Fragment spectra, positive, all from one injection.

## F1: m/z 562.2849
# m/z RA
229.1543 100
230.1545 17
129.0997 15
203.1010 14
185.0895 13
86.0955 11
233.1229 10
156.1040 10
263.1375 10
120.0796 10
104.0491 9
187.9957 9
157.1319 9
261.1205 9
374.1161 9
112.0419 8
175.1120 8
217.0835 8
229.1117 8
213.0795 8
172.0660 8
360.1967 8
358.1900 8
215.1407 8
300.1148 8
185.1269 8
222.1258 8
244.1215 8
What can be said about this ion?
C24H44N5O8S+; most likely C24H43N5O8S as [M+H]+. No structure assigned. A better scan would help confirm this. Retention time: 204 s.
Peak assignments: 261.1205 = C14H17N2O3+ | 233.1229 = C8H17N4O4+ | 217.0835 = C13H13O3+ | 215.1407 = C15H19O+ | 203.1010 = C8H15N2O4+ | 185.1269 = C9H17N2O2+ | 185.0895 = C8H13N2O3+ | 157.1319 = C8H17N2O+ | 120.0796 = C8H10N+ | 104.0491 = C7H6N+ | 86.0955 = C5H12N+

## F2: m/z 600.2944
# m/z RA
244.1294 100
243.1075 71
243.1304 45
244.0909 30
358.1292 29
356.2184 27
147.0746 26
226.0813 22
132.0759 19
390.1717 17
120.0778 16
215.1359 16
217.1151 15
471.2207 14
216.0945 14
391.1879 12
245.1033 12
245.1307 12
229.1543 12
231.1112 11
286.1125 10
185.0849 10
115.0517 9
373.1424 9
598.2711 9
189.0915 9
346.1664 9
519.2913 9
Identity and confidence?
Tentative composition C28H43N5NaO8+. Another ion of the same compound would help confirm this. Retention time: 204 s.
Peak assignments: 189.0915 = C12H13O2+ | 147.0746 = C5H11N2O3+ | 120.0778 = C6H11NNa+

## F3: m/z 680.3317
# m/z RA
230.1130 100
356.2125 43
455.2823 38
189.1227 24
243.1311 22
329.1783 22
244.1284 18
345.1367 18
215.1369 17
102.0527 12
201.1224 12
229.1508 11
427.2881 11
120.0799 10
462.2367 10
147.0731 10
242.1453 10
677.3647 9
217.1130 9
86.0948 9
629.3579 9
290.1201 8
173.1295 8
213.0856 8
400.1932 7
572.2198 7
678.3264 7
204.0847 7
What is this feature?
Low-mass fragments fit 102.0527 C4H8NO2+, 86.0948 C5H12N+. No formula scored well. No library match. Retention time: 206 s.

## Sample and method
Source: Mus musculus
Mass spectrometer: maXis
Preparation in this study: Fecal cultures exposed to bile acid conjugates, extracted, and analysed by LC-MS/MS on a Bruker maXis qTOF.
This injection: material: fecal culture; treatment: Tyr-conjugated bile acid; dose: 25 uM; method: LC-MS maXis
Study: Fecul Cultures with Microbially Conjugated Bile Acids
